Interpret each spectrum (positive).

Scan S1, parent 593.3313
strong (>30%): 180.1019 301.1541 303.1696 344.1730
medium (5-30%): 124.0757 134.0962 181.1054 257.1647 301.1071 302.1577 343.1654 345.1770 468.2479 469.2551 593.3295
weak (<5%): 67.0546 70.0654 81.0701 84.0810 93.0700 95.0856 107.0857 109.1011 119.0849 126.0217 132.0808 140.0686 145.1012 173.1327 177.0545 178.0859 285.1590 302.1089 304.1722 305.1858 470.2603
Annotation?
Tentatively Urobilinogen, CCC1=C(C)C(Cc2[nH]c(Cc3[nH]c(CC4NC(=O)C(C)=C4CC)c(C)c3CCC(=O)O)c(CCC(=O)O)c2C)NC1=O (C33H44N4O6, [M+H]+). Confidence 0.56. Retention 4.1 min.
Chance of each structure for C33H44N4O6 [M+H]+: Urobilinogen, CCC1=C(C)C(Cc2[nH]c(Cc3[nH]c(CC4NC(=O)C(C)=C4CC)c(C)c3CCC(=O)O)c(CCC(=O)O)c2C)NC1=O 0.56 | CCC=C(C)C(Cc1[nH]c(C=C2N=C(CC3NC(=O)C(C)=C3CC)C(C)=C2CCC(=O)O)c(CCC(=O)O)c1C)NC=O 0.05 | other 0.39
Peak assignments: 84.0810 = C5H10N+ | 107.0857 = C8H11+ | 109.1011 = C8H13+ | 124.0757 = C7H10NO+ | 132.0808 = C9H10N+ | 134.0962 = C9H12N+ | 177.0545 = C10H9O3+ | 180.1019 = C10H14NO2+ | 257.1647 = C16H21N2O+ | 285.1590 = C17H21N2O2+ | 301.1541 = C17H21N2O3+ | 303.1696 = C17H23N2O3+ | 343.1654 = C19H23N2O4+ | 344.1730 = C19H24N2O4+• | 468.2479 = C26H34N3O5+ | 593.3295 = C33H45N4O6+ precursor

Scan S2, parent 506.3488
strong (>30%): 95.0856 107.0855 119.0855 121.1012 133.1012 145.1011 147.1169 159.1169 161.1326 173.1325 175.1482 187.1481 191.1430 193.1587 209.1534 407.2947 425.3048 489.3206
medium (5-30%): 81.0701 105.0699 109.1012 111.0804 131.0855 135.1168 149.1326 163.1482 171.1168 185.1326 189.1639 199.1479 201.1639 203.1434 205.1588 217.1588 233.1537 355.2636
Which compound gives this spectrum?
Ion C29H48NO6+, likely [M+NH4]+ of C29H44O6; structure open. This scan alone may not settle the call. Confidence 0.78. Retention 4.0 min.
Peak assignments: 81.0701 = C6H9+ | 95.0856 = C7H11+ | 105.0699 = C8H9+ | 107.0855 = C8H11+ | 109.1012 = C8H13+ | 111.0804 = C7H11O+ | 119.0855 = C9H11+ | 131.0855 = C10H11+ | 135.1168 = C10H15+ | 145.1011 = C11H13+ | 147.1169 = C11H15+ | 149.1326 = C11H17+ | 159.1169 = C12H15+ | 161.1326 = C12H17+ | 163.1482 = C12H19+ | 171.1168 = C13H15+ | 173.1325 = C13H17+ | 175.1482 = C13H19+ | 185.1326 = C14H17+ | 187.1481 = C14H19+ | 189.1639 = C14H21+ | 191.1430 = C13H19O+ | 193.1587 = C13H21O+ | 199.1479 = C15H19+ | 201.1639 = C15H21+ | 203.1434 = C14H19O+ | 205.1588 = C14H21O+ | 209.1534 = C13H21O2+ | 217.1588 = C15H21O+ | 233.1537 = C15H21O2+ | 355.2636 = C24H35O2+ | 407.2947 = C28H39O2+ | 425.3048 = C28H41O3+ | 489.3206 = C29H45O6+

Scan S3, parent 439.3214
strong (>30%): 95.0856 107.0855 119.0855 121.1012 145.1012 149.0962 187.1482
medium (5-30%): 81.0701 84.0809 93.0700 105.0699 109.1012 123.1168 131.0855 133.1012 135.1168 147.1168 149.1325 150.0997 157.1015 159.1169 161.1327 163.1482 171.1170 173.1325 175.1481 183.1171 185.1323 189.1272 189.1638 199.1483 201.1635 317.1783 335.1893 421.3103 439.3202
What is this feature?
Losses from the precursor: H2O to 421.3103. By mass alone: 173.1325 C13H17+, 171.1170 C13H15+, 163.1482 C12H19+, 161.1327 C12H17+, 159.1169 C12H15+, 157.1015 C12H13+, 149.1325 C11H17+, 149.0962 C10H13O+, 147.1168 C11H15+, 145.1012 C11H13+, 135.1168 C10H15+, 131.0855 C10H11+, 123.1168 C9H15+, 119.0855 C9H11+, 109.1012 C8H13+, 107.0855 C8H11+, 105.0699 C8H9+, 95.0856 C7H11+, 93.0700 C7H9+, 84.0809 C5H10N+, 81.0701 C6H9+. Retention 4.2 min.

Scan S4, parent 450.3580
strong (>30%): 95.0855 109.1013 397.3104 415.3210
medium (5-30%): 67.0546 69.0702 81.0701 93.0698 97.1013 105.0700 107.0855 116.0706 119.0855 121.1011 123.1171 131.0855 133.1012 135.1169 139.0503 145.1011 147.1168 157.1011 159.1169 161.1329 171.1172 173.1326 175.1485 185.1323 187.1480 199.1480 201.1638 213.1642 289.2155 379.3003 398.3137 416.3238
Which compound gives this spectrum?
Ion C27H48NO4+, likely [M+NH4]+ of C27H44O4; structure open. Likely class: Steroids and steroid derivatives. Confidence 0.87. Retention 4.1 min.
Chance of each structure for C27H44O4 [M+NH4]+: 3beta,7alpha-Dihydroxy-5-cholestenoate, CC(CCCC(C)C1CCC2C3C(O)C=C4CC(O)CCC4(C)C3CCC12C)C(=O)O 0.17 | CC(CCCC(C)C1CCC2C3=CCC4CC(O)CCC4(C)C3CC(O)C21C)C(=O)O (in silico) 0.03 | other 0.80
Peak assignments: 67.0546 = C5H7+ | 69.0702 = C5H9+ | 81.0701 = C6H9+ | 93.0698 = C7H9+ | 95.0855 = C7H11+ | 97.1013 = C7H13+ | 105.0700 = C8H9+ | 107.0855 = C8H11+ | 109.1013 = C8H13+ | 119.0855 = C9H11+ | 123.1171 = C9H15+ | 131.0855 = C10H11+ | 135.1169 = C10H15+ | 145.1011 = C11H13+ | 147.1168 = C11H15+ | 157.1011 = C12H13+ | 159.1169 = C12H15+ | 161.1329 = C12H17+ | 171.1172 = C13H15+ | 173.1326 = C13H17+ | 175.1485 = C13H19+ | 185.1323 = C14H17+ | 187.1480 = C14H19+ | 199.1480 = C15H19+ | 201.1638 = C15H21+ | 213.1642 = C16H21+ | 289.2155 = C19H29O2+ | 379.3003 = C27H39O+ | 397.3104 = C27H41O2+ | 415.3210 = C27H43O3+

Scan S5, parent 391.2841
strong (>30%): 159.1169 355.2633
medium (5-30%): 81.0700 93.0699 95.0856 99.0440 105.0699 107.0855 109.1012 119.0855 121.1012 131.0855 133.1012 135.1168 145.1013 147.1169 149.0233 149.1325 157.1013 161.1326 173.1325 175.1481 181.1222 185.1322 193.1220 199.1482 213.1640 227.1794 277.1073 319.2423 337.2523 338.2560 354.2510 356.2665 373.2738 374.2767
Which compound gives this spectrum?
Likely cholic acid, CC(CCC(=O)O)C1CCC2C3C(O)CC4CC(O)CCC4(C)C3CC(O)C12C or a close isomer (C24H40O5, [M+H-H2O]+). Likely class: Steroids and steroid derivatives. Confidence 0.73. Retention 4.0 min.
Chance of each structure: cholic acid, CC(CCC(=O)O)C1CCC2C3C(O)CC4CC(O)CCC4(C)C3CC(O)C12C as [M+H-H2O]+ 0.35 | CC(CCC(=O)O)C1CCC2C3CCC4CC(O)CCC4(C)C34OC4CC12C as [M+H]+ 0.04 | 3beta-Hydroxy-11-oxo-5beta-cholan-24-oic Acid, CC(CCC(=O)O)C1CCC2C3CCC4CC(O)CCC4(C)C3C(=O)CC12C as [M+H]+ 0.04 | CC(CCC(=O)O)C1CCC2C3C(O)CC4CC(O)CCC4(C)C3C(O)CC12C as [M+H-H2O]+ 0.04 | 3alpha,12alpha,15alpha-Trihydroxy-5beta-cholan-24-oic Acid, CC(CCC(=O)O)C1CC(O)C2C3CCC4CC(O)CCC4(C)C3CC(O)C12C as [M+H-H2O]+ 0.04 | other 0.49
Peak assignments: 81.0700 = C6H9+ | 93.0699 = C7H9+ | 95.0856 = C7H11+ | 99.0440 = C5H7O2+ | 105.0699 = C8H9+ | 107.0855 = C8H11+ | 109.1012 = C8H13+ | 119.0855 = C9H11+ | 131.0855 = C10H11+ | 135.1168 = C10H15+ | 145.1013 = C11H13+ | 147.1169 = C11H15+ | 149.0233 = C8H5O3+ | 149.1325 = C11H17+ | 157.1013 = C12H13+ | 159.1169 = C12H15+ | 161.1326 = C12H17+ | 173.1325 = C13H17+ | 175.1481 = C13H19+ | 181.1222 = C11H17O2+ | 185.1322 = C14H17+ | 193.1220 = C12H17O2+ | 199.1482 = C15H19+ | 213.1640 = C16H21+ | 227.1794 = C17H23+ | 319.2423 = C24H31+ | 337.2523 = C24H33O+ | 355.2633 = C24H35O2+ | 373.2738 = C24H37O3+

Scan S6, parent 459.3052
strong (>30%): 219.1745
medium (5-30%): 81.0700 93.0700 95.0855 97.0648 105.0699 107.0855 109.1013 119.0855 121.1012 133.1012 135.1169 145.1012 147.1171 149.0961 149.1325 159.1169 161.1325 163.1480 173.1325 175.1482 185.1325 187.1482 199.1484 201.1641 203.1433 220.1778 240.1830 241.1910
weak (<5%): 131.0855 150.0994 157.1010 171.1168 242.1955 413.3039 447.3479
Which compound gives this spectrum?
By mass alone: 173.1325 C13H17+, 163.1480 C12H19+, 161.1325 C12H17+, 159.1169 C12H15+, 149.1325 C11H17+, 149.0961 C10H13O+, 147.1171 C11H15+, 145.1012 C11H13+, 135.1169 C10H15+, 119.0855 C9H11+, 109.1013 C8H13+, 107.0855 C8H11+, 105.0699 C8H9+, 97.0648 C6H9O+, 95.0855 C7H11+, 93.0700 C7H9+, 81.0700 C6H9+. Formula candidates: C23H43N2O7+, score 0.25. Retention 4.2 min.

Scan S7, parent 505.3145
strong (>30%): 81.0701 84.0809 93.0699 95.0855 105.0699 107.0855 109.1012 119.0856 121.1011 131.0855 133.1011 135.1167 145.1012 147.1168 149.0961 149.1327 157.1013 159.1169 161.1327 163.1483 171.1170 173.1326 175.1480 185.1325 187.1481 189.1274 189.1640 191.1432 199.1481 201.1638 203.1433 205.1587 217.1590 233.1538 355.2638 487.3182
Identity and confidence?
By mass alone: 173.1326 C13H17+, 171.1170 C13H15+, 163.1483 C12H19+, 161.1327 C12H17+, 159.1169 C12H15+, 157.1013 C12H13+, 149.1327 C11H17+, 149.0961 C10H13O+, 147.1168 C11H15+, 145.1012 C11H13+, 135.1167 C10H15+, 131.0855 C10H11+, 119.0856 C9H11+, 109.1012 C8H13+, 107.0855 C8H11+, 105.0699 C8H9+, 95.0855 C7H11+, 93.0699 C7H9+, 84.0809 C5H10N+, 81.0701 C6H9+. Possible markers: 84.0809 (lysine or pipecolate immonium). Retention 4.2 min.

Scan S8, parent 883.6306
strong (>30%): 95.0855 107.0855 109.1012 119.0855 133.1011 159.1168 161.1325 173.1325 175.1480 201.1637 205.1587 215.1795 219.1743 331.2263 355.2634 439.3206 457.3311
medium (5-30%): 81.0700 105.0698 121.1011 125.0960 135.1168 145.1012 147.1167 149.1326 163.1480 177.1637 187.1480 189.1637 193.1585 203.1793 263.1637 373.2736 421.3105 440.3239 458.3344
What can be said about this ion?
By mass alone: 173.1325 C13H17+, 163.1480 C12H19+, 161.1325 C12H17+, 159.1168 C12H15+, 149.1326 C11H17+, 147.1167 C11H15+, 145.1012 C11H13+, 135.1168 C10H15+, 119.0855 C9H11+, 109.1012 C8H13+, 107.0855 C8H11+, 105.0698 C8H9+, 95.0855 C7H11+, 81.0700 C6H9+. Retention 4.1 min.

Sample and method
Organism: Mus musculus
Mass spectrometer: Q Exactive
Study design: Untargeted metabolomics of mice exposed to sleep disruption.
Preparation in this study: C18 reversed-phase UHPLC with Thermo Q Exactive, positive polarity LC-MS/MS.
This injection: method: C18 reversed-phase UHPLC, positive mode, Q Exactive; strain: C57BL/6N; treatment: sleep disruption (group not specified)
Data set: ONR MouseStudy
